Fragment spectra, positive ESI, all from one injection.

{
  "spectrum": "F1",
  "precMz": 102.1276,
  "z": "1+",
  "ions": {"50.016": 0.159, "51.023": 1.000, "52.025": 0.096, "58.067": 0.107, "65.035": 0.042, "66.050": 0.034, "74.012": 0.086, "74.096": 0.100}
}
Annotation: C6H16N+; most likely C6H15N as [M+H]+. No structure assigned. RT = 216 s

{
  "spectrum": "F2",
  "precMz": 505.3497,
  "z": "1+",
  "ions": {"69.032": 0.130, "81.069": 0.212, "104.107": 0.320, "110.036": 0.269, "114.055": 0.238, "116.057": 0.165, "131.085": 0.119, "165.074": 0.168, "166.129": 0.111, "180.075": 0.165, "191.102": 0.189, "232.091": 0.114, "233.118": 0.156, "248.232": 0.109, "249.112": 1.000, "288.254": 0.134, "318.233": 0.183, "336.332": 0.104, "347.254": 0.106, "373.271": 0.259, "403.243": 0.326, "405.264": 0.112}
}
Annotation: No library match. Formula: undetermined. Low-mass fragments fit 114.055 C5H8NO2+, 104.107 C5H14NO+. RT = 217 s

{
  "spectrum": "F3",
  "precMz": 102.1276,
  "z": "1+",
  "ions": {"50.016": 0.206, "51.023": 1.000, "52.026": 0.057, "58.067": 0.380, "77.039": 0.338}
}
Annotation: Composition C6H16N+; not identified further. RT = 217 s

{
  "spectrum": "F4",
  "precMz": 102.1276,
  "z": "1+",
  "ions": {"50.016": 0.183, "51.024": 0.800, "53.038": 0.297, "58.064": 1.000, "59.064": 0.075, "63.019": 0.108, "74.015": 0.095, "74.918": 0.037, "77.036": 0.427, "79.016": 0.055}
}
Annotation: C6H16N+; most likely C6H15N as [M+H]+. No structure assigned. RT = 218 s

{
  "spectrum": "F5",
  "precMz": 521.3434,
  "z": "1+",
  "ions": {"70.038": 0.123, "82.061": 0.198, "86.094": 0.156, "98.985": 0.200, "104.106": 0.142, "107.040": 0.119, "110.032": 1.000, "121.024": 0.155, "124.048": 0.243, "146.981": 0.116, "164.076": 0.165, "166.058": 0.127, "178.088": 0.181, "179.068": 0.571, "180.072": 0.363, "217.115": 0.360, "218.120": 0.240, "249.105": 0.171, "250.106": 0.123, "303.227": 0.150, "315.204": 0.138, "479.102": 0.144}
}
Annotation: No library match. Formula: undetermined. Low-mass fragments fit 104.106 C5H14NO+, 70.038 C2H4N3+. RT = 218 s

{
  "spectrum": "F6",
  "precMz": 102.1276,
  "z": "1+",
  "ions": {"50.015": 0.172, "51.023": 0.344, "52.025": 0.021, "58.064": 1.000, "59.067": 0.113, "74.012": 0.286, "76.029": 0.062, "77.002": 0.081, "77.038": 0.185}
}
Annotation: Likely Triethylamine, CCN(CC)CC (C6H15N, [M+H]+). RT = 218 s

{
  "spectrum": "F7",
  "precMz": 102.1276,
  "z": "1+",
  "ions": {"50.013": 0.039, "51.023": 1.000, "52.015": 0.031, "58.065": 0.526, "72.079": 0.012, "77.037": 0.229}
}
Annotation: C6H16N+; most likely C6H15N as [M+H]+. No structure assigned. RT = 219 s

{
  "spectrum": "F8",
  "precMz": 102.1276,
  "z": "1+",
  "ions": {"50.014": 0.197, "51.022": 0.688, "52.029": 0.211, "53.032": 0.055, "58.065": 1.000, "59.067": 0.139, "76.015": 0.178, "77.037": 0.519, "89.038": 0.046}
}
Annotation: C6H16N+; most likely C6H15N as [M+H]+. No structure assigned. RT = 219 s

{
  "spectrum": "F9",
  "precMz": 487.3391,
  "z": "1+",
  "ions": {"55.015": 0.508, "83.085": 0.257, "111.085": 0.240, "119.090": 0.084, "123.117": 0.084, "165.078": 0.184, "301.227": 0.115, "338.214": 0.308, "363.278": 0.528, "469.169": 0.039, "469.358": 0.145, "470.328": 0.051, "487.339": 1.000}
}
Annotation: Ion formula probably C30H47O5+. A better scan would help confirm this. Much of the strong signal is not assigned to this ion. RT = 220 s

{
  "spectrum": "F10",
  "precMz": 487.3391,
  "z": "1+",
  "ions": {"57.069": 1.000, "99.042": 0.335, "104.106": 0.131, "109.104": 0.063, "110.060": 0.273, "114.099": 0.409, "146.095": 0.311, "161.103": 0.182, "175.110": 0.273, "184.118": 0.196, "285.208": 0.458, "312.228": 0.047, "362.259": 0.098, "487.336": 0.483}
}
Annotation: Ion formula probably C30H47O5+. A better scan would help confirm this. Confidence 0.73. RT = 220 s.
Fragment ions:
- 57.069 C4H9+
- 175.110 C12H15O+
- 285.208 C16H29O4+
- 487.336 precursor

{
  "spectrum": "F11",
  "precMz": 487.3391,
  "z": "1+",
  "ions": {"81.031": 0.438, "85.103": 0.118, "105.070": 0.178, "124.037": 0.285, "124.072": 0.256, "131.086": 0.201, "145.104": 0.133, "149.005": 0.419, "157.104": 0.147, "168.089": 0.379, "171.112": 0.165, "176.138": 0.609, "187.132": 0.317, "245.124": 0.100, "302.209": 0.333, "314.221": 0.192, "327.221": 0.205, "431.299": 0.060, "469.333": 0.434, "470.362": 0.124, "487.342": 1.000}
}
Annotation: Ion formula probably C30H47O5+. A better scan would help confirm this. Much of the strong signal is not assigned to this ion. RT = 220 s

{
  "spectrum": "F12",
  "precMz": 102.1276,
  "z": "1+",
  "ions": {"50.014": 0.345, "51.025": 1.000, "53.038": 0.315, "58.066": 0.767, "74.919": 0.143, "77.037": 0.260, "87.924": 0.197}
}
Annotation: Composition C6H16N+; not identified further. A better scan would help confirm this. Much of the strong signal is not assigned to this ion. RT = 221 s

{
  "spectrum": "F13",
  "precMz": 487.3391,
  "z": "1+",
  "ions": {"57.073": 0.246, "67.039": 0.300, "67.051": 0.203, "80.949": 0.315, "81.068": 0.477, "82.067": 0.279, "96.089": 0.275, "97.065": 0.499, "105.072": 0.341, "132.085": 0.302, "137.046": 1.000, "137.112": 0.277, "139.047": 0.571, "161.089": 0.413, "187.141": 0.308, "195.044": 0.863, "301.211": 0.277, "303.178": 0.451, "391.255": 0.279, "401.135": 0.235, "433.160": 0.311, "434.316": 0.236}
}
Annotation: Ion formula probably C30H47O5+. Much of the strong signal is not assigned to this ion. RT = 222 s

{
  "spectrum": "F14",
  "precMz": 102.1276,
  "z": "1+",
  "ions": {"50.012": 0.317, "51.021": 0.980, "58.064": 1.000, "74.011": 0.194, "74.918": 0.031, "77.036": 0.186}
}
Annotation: Composition C6H16N+; not identified further. A better scan would help confirm this. Much of the strong signal is not assigned to this ion. RT = 224 s

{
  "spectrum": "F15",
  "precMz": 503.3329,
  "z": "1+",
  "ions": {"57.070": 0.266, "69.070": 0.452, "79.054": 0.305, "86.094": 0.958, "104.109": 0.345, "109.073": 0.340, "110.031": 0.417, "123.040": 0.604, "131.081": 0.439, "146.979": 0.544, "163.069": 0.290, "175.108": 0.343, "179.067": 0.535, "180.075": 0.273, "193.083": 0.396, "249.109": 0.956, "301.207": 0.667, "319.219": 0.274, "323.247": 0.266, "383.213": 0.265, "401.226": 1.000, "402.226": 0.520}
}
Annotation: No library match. Formula: undetermined. Low-mass fragments fit 69.070 C5H9+, 57.070 C4H9+. RT = 224 s

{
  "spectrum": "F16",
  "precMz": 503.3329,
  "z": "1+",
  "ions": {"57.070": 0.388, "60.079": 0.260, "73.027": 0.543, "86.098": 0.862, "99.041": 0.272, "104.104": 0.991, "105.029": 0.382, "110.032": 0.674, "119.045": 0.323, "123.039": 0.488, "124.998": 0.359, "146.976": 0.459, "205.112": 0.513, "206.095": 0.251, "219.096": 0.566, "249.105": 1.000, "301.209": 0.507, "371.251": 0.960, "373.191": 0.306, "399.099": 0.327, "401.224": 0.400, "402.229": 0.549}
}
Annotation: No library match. Formula: undetermined. Low-mass fragments fit 86.098 C5H12N+, 73.027 C3H5O2+, 57.070 C4H9+. RT = 225 s

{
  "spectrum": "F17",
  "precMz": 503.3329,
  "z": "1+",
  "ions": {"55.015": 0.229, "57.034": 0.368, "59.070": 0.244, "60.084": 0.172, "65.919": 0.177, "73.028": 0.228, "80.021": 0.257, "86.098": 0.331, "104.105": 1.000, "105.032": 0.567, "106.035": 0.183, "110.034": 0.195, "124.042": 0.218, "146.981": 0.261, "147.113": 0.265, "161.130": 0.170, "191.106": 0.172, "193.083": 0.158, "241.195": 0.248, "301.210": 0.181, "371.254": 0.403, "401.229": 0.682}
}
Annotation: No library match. Formula: undetermined. Low-mass fragments fit 86.098 C5H12N+, 73.028 C3H5O2+, 57.034 C3H5O+. RT = 225 s

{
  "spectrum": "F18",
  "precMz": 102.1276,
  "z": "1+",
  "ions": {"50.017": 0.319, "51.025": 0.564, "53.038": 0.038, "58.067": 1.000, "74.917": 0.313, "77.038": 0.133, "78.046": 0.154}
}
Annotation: Composition C6H16N+; not identified further. A better scan would help confirm this. Much of the strong signal is not assigned to this ion. RT = 225 s

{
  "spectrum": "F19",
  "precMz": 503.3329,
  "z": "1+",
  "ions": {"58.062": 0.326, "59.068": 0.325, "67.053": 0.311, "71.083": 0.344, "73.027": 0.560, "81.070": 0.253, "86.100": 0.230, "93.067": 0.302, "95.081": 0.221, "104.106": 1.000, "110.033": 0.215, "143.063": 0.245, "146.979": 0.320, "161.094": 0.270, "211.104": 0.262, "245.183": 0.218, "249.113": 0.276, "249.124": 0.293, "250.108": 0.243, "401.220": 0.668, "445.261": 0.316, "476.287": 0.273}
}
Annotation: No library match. Formula: undetermined. Low-mass fragments fit 104.106 C5H14NO+, 81.070 C6H9+, 73.027 C3H5O2+. RT = 226 s

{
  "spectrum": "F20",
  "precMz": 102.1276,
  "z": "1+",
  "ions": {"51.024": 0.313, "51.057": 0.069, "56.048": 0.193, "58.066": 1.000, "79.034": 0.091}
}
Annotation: C6H16N+; most likely C6H15N as [M+H]+. No structure assigned. Likely class: Organonitrogen compounds. A better scan would help confirm this. Confidence 0.91. RT = 227 s.
Candidates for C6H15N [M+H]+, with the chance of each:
- Triethylamine, CCN(CC)CC: 0.35
- 1,3-Dimethylbutylamine, CC(C)CC(C)N: 0.08
- 4-methylpentan-1-amine, CC(C)CCCN: 0.07
- N,N-dimethylbutylamine, CCCCN(C)C: 0.06
- none of these: 0.44
Fragment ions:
- 58.066 C3H8N+ (loss of C3H8)

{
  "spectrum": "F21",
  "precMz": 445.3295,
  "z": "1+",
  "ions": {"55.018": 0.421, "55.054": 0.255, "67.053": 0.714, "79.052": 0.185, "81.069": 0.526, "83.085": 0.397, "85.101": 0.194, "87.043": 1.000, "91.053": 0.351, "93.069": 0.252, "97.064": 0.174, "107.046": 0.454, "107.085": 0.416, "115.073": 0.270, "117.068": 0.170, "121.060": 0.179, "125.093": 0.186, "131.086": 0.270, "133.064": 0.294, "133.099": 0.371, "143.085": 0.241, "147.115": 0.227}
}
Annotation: Ion formula probably C28H45O4+. Confidence 0.87. RT = 230 s.
Fragment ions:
- 55.018 C3H3O+
- 55.054 C4H7+
- 67.053 C5H7+
- 81.069 C6H9+
- 83.085 C6H11+
- 85.101 C6H13+
- 87.043 C4H7O2+
- 91.053 C7H7+
- 93.069 C7H9+
- 97.064 C6H9O+
- 107.085 C8H11+
- 131.086 C10H11+
- 133.064 C9H9O+
- 143.085 C11H11+
- 147.115 C11H15+

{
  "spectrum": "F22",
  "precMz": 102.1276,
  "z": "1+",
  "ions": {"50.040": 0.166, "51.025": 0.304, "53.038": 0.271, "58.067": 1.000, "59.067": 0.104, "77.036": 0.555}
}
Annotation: Composition C6H16N+; not identified further. A better scan would help confirm this. Much of the strong signal is not assigned to this ion. RT = 231 s

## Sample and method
Organism listed for the study: Marine sponges, algae and tunicates
Study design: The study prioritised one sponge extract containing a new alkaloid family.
Run details: material: marine sponge n-BuOH extract; method: UPLC-QTOF MS/MS, Agilent 6545; extract: n-BuOH partition of EtOH extract
Title: Marine Specimens Lab
